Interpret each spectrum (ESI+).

{"SpectrumId": "F1", "PrecursorMz": 206.0806, "Z": "1+", "mz_values": [61.0284, 79.0541, 93.0697, 105.0697, 118.0648, 119.0683, 119.0851, 135.0549, 141.9776, 144.0440, 145.0645, 146.0594, 147.0544, 147.0800, 158.0596, 160.0388, 160.0748, 161.0954, 188.0338, 188.0697, 189.0659, 206.0795], "intensity_values": [67, 115, 64, 64, 999, 48, 59, 93, 79, 279, 57, 112, 118, 133, 97, 186, 176, 47, 334, 168, 71, 355], "ann": ["C2H5O2+", "C6H7+", "C7H9+", "C8H9+", "C8H8N+", "", "C9H11+", "", "", "C9H6NO+", "C10H9O+", "C9H8NO+", "", "C10H11O+", "C10H8NO+", "C9H6NO2+", "C10H10NO+", "", "", "C11H10NO2+", "", "C11H12NO3+ (precursor)"]}
-> [M+H]+ of C11H11NO3; best candidate, uncertain: 1-(3-indolyl)-2R,3-dihydroxypropan-1-one, O=C(c1c[nH]c2ccccc12)C(O)CO. Class: Indoles and derivatives. tR 153 s.
Possible structures for C11H11NO3 [M+H]+ (probability): 1-(3-indolyl)-2R,3-dihydroxypropan-1-one, O=C(c1c[nH]c2ccccc12)C(O)CO, p=0.59; other, p=0.41

{"SpectrumId": "F2", "PrecursorMz": 223.0958, "Z": "1+", "mz_values": [58.0659, 111.0437, 113.9634, 117.0696, 119.0488, 121.0645, 135.0801, 145.0643, 147.0436, 148.0470, 149.0230, 154.0316, 159.9687, 163.0748, 177.0903, 177.1266, 181.0853, 182.0267, 196.0422, 205.0848, 206.0795, 223.0951], "intensity_values": [100, 309, 107, 196, 117, 103, 106, 136, 704, 124, 141, 863, 159, 130, 209, 129, 657, 152, 999, 322, 95, 679], "ann": ["", "C6H7O2+", "", "C9H9+", "C8H7O+", "C8H9O+", "C9H11O+", "C10H9O+", "C9H7O2+", "", "C8H5O3+", "", "", "C10H11O2+", "C11H13O2+", "", "C10H13O3+", "", "", "C12H13O3+", "", "C12H15O4+ (precursor)"]}
-> Ion C12H15O4+, likely [M+H]+ of C12H14O4; structure open. tR 166 s.

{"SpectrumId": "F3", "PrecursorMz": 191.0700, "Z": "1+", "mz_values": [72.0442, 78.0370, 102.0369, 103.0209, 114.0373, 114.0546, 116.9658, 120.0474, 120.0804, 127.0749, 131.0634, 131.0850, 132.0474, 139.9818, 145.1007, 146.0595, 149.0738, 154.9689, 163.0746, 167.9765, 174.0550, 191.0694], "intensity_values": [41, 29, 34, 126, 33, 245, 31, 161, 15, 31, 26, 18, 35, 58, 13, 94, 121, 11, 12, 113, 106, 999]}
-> Best ion formula, uncertain: C11H11O3+. A better scan would help confirm this. tR 158 s.

{"SpectrumId": "F4", "PrecursorMz": 331.2581, "Z": "1+", "mz_values": [59.0493, 70.0650, 81.0697, 86.0598, 95.0853, 97.1009, 104.0703, 137.1321, 138.1355, 155.1425, 183.1374, 201.1480, 286.2004, 287.2037], "intensity_values": [22, 32, 36, 237, 49, 78, 117, 999, 58, 249, 105, 111, 611, 63], "ann": ["", "", "", "C4H8NO+", "C7H11+", "C7H13+", "C4H10NO2+", "C10H17+", "", "C10H19O+", "C11H19O2+", "C11H21O3+", "C15H28NO4+", ""]}
-> Best ion formula, uncertain: C17H35N2O4+. tR 225 s.

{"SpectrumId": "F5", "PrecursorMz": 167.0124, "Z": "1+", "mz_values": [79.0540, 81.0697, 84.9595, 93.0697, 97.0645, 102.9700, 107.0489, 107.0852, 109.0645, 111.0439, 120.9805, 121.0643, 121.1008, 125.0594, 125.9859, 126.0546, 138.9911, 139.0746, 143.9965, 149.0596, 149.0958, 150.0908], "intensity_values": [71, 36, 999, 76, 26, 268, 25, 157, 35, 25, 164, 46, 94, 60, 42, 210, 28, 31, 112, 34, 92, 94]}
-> Reads as calcium adduct ion (CaC5H7N2O2+). tR 164 s.

{"SpectrumId": "F6", "PrecursorMz": 272.1487, "Z": "1+", "mz_values": [85.0646, 131.0488, 132.0522, 163.0724, 165.0557, 165.0879, 166.0927, 173.0957, 174.0993, 177.0542, 191.1063, 195.0985, 219.1010, 220.1043, 226.1067, 237.1116, 244.1173], "intensity_values": [23, 477, 21, 28, 22, 362, 32, 613, 40, 97, 22, 97, 999, 70, 75, 31, 86], "ann": ["", "C9H7O+", "", "", "", "", "", "C12H13O+", "", "C10H9O3+", "", "", "C13H15O3+", "", "C11H16NO4+", "", "C11H18NO5+"]}
-> Ion C13H22NO5+, likely [M+NH4]+ of C13H18O5; structure open. tR 182 s.
Possible structures for C13H18O5 [M+NH4]+ (probability): Stachyline E, CC(C)(O)C(O)COc1ccc(CC(=O)O)cc1, p=0.19; other, p=0.81

{"SpectrumId": "F7", "PrecursorMz": 184.0965, "Z": "1+", "mz_values": [67.0541, 69.0698, 72.0806, 81.0697, 93.0696, 95.0853, 97.0645, 98.9839, 100.0754, 109.1009, 113.0594, 121.1008, 123.0800, 123.1164, 125.0593, 127.0151, 137.1321, 139.0750, 166.0853, 167.0698, 167.1060, 184.0960], "intensity_values": [73, 99, 224, 195, 88, 143, 72, 298, 91, 73, 75, 174, 73, 66, 370, 127, 101, 446, 115, 250, 107, 999], "ann": ["C5H7+", "C5H9+", "C4H10N+", "C6H9+", "C7H9+", "C7H11+", "C6H9O+", "", "C5H10NO+", "C8H13+", "C6H9O2+", "", "C8H11O+", "", "C7H9O2+", "", "", "C8H11O2+", "C9H12NO2+", "C9H11O3+", "", "C9H14NO3+ (precursor)"]}
-> Ion C9H14NO3+, likely [M+H]+ of C9H13NO3; structure open. tR 210 s.
Possible structures for C9H13NO3 [M+H]+ (probability): 3-Aipta, CC(=O)C1=C(O)C(C(C)C)NC1=O, p=0.19; other, p=0.81

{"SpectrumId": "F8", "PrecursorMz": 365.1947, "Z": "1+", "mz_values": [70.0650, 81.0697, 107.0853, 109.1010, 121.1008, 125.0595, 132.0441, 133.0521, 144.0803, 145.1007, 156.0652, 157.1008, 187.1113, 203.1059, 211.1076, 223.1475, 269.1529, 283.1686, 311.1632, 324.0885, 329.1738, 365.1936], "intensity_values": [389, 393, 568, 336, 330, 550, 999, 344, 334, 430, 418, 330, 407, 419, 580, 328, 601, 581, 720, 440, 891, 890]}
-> Neutral losses: 2 H2O to 329.1738, 3 H2O to 311.1632. Fragments with one fitting formula: 157.1008 C12H13+, 156.0652 C7H10NO3+, 145.1007 C11H13+, 144.0803 C10H10N+, 125.0595 C7H9O2+, 109.1010 C8H13+, 107.0853 C8H11+, 81.0697 C6H9+, 70.0650 C4H8N+. Commonly read as 70.0650 (proline immonium), though other structures fit. Formula: undetermined. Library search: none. tR 223 s.

{"SpectrumId": "F9", "PrecursorMz": 338.1705, "Z": "1+", "mz_values": [70.0650, 72.0806, 100.0389, 114.0910, 130.0858, 151.0723, 181.0966, 197.0915, 198.0950, 207.0645, 274.1036], "intensity_values": [671, 76, 24, 108, 31, 71, 154, 999, 61, 34, 26], "ann": ["C4H8N+", "C4H10N+", "", "C6H12NO+", "", "", "C9H13N2O2+", "C9H13N2O3+", "", "", ""]}
-> Ion C16H24N3O5+, likely [M+H]+ of C16H23N3O5; structure open. Class: Carboxylic acids and derivatives. tR 153 s.
Possible structures for C16H23N3O5 [M+H]+ (probability): CC(=O)NC(C(=O)N1CCCC1C(=O)N1C(=O)CCC1=O)C(C)C (in silico), p=0.11; other, p=0.89

{"SpectrumId": "F10", "PrecursorMz": 338.1703, "Z": "1+", "mz_values": [70.0650, 72.0806, 100.0391, 114.0911, 136.0614, 139.0725, 181.0969, 197.0915, 198.0948, 240.9663], "intensity_values": [571, 60, 20, 102, 33, 29, 42, 999, 55, 26], "ann": ["C4H8N+", "C4H10N+", "", "C6H12NO+", "", "", "C9H13N2O2+", "C9H13N2O3+", "", ""]}
-> Ion C16H24N3O5+, likely [M+H]+ of C16H23N3O5; structure open. Class: Carboxylic acids and derivatives. tR 171 s.
Possible structures for C16H23N3O5 [M+H]+ (probability): CC(=O)NC(C(=O)N1CCCC1C(=O)N1C(=O)CCC1=O)C(C)C (in silico), p=0.11; other, p=0.89

{"SpectrumId": "F11", "PrecursorMz": 390.1989, "Z": "1+", "mz_values": [70.0651, 71.0854, 149.0230, 167.0334, 203.0786, 275.1359, 330.1777, 358.1726, 359.1758, 390.1987], "intensity_values": [21, 25, 151, 21, 22, 54, 95, 999, 116, 775], "ann": ["", "", "C8H5O3+", "", "", "C13H20N2NaO3+", "C16H25N3NaO3+", "C17H25N3NaO4+", "", "C18H29N3NaO5+ (precursor)"]}
-> Best ion formula, uncertain: C18H29N3NaO5+. tR 183 s.

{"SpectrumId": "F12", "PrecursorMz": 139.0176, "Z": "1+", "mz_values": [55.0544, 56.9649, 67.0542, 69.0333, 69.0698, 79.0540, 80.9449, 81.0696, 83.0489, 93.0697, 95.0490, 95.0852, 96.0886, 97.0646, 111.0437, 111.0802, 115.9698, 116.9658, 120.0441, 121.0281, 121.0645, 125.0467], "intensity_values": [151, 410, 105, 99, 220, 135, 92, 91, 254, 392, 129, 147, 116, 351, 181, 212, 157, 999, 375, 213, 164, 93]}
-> Fragments with one fitting formula: 55.0544 C4H7+. Formula: undetermined. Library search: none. tR 180 s.

{"SpectrumId": "F13", "PrecursorMz": 362.1674, "Z": "1+", "mz_values": [151.0723, 261.1191, 278.1465, 316.1629, 344.1567, 345.1599, 362.1673], "intensity_values": [69, 52, 170, 76, 999, 95, 533], "ann": ["C7H12NaO2+", "", "C12H21N3NaO3+", "C15H23N3NaO3+", "C16H23N3NaO4+", "", "C16H25N3NaO5+ (precursor)"]}
-> Ion C16H25N3NaO5+, likely [M+Na]+ of C16H25N3O5; structure open. Class: Carboxylic acids and derivatives. tR 150 s.

{"SpectrumId": "F14", "PrecursorMz": 599.3889, "Z": "1+", "mz_values": [81.0696, 84.0806, 102.0910, 115.0388, 123.1164, 128.1066, 159.0645, 166.1586, 184.1691, 202.1067, 216.1224, 217.1262, 227.1382, 242.1387, 245.1494, 285.1806, 298.2003, 299.2039, 302.1950, 385.2681, 499.2986, 599.3882], "intensity_values": [79, 441, 90, 60, 362, 26, 159, 168, 875, 143, 999, 61, 74, 64, 54, 118, 561, 49, 96, 131, 160, 915], "ann": ["C6H9+", "C5H10N+", "C5H12NO+", "C5H7O3+", "", "", "C7H11O4+", "C11H20N+", "C11H22NO+", "C9H16NO4+", "C10H18NO4+", "", "C11H19N2O3+", "C12H20NO4+", "C11H21N2O4+", "C14H25N2O4+", "C16H28NO4+", "", "C15H28NO5+", "C20H37N2O5+", "C25H43N2O8+", "C31H55N2O9+ (precursor)"]}
-> Best ion formula, uncertain: C31H55N2O9+. tR 163 s.

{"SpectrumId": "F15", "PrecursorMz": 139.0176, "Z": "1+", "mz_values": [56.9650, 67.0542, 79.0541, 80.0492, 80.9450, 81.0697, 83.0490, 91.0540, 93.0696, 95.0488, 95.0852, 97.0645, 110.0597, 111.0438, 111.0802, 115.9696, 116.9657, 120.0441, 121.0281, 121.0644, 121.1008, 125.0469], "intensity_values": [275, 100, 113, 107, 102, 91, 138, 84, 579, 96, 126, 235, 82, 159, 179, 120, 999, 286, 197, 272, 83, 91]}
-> Formula: undetermined. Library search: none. tR 156 s.

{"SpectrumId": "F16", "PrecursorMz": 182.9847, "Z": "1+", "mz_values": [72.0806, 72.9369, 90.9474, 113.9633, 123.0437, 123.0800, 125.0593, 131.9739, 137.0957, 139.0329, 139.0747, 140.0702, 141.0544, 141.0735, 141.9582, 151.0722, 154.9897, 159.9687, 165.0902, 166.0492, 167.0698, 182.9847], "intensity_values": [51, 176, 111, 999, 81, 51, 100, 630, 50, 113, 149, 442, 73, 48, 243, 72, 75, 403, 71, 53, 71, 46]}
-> Reads as iron adduct ion (FeC5H7N2O2+). A better scan would help confirm this. tR 143 s.

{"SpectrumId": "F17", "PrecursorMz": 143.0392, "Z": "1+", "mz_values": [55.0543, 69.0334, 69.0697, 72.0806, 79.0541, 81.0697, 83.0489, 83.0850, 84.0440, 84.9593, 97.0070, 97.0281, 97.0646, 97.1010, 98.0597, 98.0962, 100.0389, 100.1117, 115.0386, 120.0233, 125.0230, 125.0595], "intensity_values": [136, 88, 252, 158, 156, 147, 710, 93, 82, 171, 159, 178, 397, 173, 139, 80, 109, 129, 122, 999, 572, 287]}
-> Fragments with one fitting formula: 98.0597 C5H8NO+, 97.0646 C6H9O+, 84.0440 C4H6NO+, 83.0489 C5H7O+, 81.0697 C6H9+, 79.0541 C6H7+, 69.0697 C5H9+, 69.0334 C4H5O+. Formula: undetermined. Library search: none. tR 147 s.

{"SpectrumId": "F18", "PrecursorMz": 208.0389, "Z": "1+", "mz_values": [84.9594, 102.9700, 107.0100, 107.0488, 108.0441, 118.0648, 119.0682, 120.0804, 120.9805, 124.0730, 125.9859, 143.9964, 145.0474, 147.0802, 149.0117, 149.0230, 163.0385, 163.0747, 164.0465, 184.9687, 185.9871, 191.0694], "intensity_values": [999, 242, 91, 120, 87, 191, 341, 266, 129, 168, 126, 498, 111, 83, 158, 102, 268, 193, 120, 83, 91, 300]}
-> Reads as calcium adduct ion (CaC7H10N3O2+). A better scan would help confirm this. tR 147 s.

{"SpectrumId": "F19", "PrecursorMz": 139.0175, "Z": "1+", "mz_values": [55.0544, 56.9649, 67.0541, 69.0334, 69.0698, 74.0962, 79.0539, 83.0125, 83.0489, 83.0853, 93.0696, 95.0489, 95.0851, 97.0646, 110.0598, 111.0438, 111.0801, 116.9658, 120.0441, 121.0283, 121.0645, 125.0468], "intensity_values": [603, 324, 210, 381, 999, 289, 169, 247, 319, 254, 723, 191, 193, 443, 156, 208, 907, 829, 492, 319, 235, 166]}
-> Fragments with one fitting formula: 55.0544 C4H7+. Formula: undetermined. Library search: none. tR 167 s.

{"SpectrumId": "F20", "PrecursorMz": 113.0594, "Z": "1+", "mz_values": [53.0024, 57.0336, 67.0542, 68.0494, 69.0334, 69.0698, 70.0286, 70.0367, 70.0650, 71.0489, 72.9370, 79.0541, 85.0646, 90.9474, 95.0489, 95.0853, 96.0078, 96.0805, 97.0645, 113.0594], "intensity_values": [14, 20, 64, 64, 663, 44, 83, 17, 37, 37, 31, 47, 22, 17, 51, 27, 51, 86, 17, 999], "ann": ["", "", "C5H7+", "", "C4H5O+", "C5H9+", "", "", "", "C4H7O+", "", "", "", "", "C6H7O+", "", "", "", "", "C6H9O2+ (precursor)"]}
-> [M+H-H2O]+ of C6H10O3; best candidate, uncertain: (Hydroxyethyl)methacrylate, C=C(C)C(=O)OCCO. tR 164 s.
Possible structures for C6H10O3 [M+H-H2O]+ (probability): (Hydroxyethyl)methacrylate, C=C(C)C(=O)OCCO, p=0.66; other, p=0.34

{"SpectrumId": "F21", "PrecursorMz": 360.1521, "Z": "1+", "mz_values": [70.0650, 138.0522, 151.0723, 164.0678, 182.0783, 183.0820, 210.0755, 219.0736, 233.1254, 260.1361, 261.1199, 261.1402, 279.1306, 280.1334, 332.1569, 360.1513], "intensity_values": [17, 61, 7, 8, 117, 6, 5, 9, 18, 126, 12, 8, 190, 16, 12, 999], "ann": ["C4H8N+", "C5H9NNaO2+", "", "", "C7H13NNaO3+", "", "", "C9H12N2NaO3+", "C11H18N2NaO2+", "C12H19N3NaO2+", "C12H18N2NaO3+", "", "C12H20N2NaO4+", "", "C15H23N3NaO4+", "C16H23N3NaO5+ (precursor)"]}
-> Best ion formula, uncertain: C16H23N3NaO5+. Class: Carboxylic acids and derivatives. This ion alone may not settle the call. tR 176 s.

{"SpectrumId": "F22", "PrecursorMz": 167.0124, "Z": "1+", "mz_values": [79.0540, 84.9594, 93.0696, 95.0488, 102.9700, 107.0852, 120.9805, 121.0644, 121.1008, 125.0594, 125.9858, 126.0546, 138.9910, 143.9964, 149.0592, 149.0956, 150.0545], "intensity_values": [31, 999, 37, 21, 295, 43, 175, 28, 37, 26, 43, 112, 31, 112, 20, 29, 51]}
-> Reads as inorganic or metal-containing ion. tR 140 s.

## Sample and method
Organism: Alternaria
Instrument: Q Exactive
Preparation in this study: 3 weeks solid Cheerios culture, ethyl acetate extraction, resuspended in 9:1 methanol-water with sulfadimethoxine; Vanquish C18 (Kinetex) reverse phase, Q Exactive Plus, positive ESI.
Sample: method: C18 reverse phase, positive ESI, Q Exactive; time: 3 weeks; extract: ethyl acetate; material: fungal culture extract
Title: Chemical and Genetic Fungal Diversity
Accession: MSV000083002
